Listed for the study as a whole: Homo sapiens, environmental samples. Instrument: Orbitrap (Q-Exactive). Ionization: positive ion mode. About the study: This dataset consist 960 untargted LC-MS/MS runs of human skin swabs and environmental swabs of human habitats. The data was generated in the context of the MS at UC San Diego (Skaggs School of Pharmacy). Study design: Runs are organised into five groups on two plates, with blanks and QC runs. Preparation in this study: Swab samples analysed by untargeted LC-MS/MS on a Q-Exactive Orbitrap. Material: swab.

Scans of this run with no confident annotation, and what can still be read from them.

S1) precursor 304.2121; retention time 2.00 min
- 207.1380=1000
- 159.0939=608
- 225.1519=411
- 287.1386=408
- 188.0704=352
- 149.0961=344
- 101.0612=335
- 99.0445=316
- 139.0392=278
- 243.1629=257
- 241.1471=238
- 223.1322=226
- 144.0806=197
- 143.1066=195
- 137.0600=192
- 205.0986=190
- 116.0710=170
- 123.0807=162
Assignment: Ion formula probably C15H30NO5+. A better scan would help confirm this.

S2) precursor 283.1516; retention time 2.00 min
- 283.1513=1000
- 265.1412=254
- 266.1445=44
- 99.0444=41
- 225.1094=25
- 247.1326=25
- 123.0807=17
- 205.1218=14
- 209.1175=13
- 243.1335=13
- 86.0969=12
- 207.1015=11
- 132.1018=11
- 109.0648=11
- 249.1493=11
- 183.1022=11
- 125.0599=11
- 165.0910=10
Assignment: Losses from the precursor: H2O to 265.1412. Fragments: 265.1412 C13H22NaO4+, 225.1094 C10H18NaO4+, 209.1175 C12H17O3+, 205.1218 C13H17O2+, 123.0807 C8H11O+, 99.0444 C5H7O2+. Ion C13H24NaO5+, likely [M+Na]+ of C13H24O5; structure open.

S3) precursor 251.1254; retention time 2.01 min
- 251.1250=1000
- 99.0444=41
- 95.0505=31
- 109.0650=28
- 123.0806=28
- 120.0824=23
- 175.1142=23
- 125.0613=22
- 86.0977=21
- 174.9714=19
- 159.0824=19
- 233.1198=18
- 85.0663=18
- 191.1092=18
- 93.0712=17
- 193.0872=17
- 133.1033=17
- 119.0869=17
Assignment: Fragments with one fitting formula: 123.0806 C8H11O+, 109.0650 C7H9O+, 99.0444 C5H7O2+. No confident formula. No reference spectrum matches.

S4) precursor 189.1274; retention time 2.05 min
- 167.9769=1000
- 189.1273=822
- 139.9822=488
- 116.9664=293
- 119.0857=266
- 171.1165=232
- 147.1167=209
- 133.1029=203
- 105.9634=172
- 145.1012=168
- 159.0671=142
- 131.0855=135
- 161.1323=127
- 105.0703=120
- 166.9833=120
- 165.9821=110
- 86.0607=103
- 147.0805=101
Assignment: Losses from the precursor: H2O to 171.1165, CO to 161.1323, C2H2O to 147.1167, C3H6 to 147.0805. Ion formula C13H17O+; adduct and structure open. Some main peaks are unassigned, so the spectrum may be mixed.

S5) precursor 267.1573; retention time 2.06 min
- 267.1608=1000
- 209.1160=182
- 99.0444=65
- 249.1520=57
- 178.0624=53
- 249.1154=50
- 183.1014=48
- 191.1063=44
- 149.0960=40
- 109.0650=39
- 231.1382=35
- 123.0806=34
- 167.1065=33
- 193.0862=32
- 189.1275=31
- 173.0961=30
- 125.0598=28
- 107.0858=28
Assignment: Peaks explained: 191.1063 C12H15O2+, 183.1014 C10H15O3+, 99.0444 C5H7O2+. Ion C15H23O4+, likely [M+H]+ of C15H22O4; structure open.

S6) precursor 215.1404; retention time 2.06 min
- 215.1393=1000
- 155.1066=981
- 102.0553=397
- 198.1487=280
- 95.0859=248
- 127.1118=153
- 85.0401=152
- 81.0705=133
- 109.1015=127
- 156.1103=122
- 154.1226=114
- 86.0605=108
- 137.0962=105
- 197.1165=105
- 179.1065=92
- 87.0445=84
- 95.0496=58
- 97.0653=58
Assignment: Assigned ions: 155.1066 C9H15O2+, 127.1118 C8H15O+, 102.0553 C4H8NO2+, 95.0859 C7H11+. [M+H]+ of C10H18N2O3; best candidate, uncertain: Dethiobiotin, CC1NC(=O)NC1CCCCCC(=O)O.
Structure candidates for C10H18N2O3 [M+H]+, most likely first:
- Dethiobiotin, CC1NC(=O)NC1CCCCCC(=O)O 59%
- not listed 41%

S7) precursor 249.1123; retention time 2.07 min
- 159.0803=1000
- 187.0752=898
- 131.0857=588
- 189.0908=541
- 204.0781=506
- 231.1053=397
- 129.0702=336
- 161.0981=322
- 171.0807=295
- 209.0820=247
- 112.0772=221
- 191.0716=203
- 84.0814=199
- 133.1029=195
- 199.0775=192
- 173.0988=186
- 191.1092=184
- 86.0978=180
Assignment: Losses from the precursor: C2H4O2 to 189.0908. Fragments with one fitting formula: 131.0857 C10H11+, 129.0702 C10H9+, 84.0814 C5H10N+. No confident formula. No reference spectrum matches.

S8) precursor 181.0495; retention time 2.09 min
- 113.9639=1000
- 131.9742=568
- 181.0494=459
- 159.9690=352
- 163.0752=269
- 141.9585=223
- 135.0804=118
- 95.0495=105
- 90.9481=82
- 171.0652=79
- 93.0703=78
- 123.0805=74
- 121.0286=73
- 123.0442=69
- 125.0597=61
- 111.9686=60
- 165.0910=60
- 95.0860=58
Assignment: Losses from the precursor: C3H2O3 to 95.0495. Peaks explained: 95.0495 C6H7O+, 93.0703 C7H9+. Ion formula C9H9O4+; adduct and structure open. Some main peaks are unassigned, so the spectrum may be mixed.
